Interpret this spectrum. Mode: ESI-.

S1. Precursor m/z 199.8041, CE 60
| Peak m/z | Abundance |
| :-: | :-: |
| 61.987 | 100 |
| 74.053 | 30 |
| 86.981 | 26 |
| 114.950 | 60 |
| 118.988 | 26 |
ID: Likely inorganic or metal-containing ion. Confidence 0.80. Retention 64 s.

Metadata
Sample origin: Rattus norvegicus
Mass spectrometer: Thermo Q Exactive Orbitrap
Preparation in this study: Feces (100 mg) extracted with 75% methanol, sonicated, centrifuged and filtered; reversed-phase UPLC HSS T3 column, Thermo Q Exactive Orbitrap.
Health: CCl4-induced liver fibrosis
Time: 2 weeks
Material: feces
Dose: 100 mg/kg body weight
Project: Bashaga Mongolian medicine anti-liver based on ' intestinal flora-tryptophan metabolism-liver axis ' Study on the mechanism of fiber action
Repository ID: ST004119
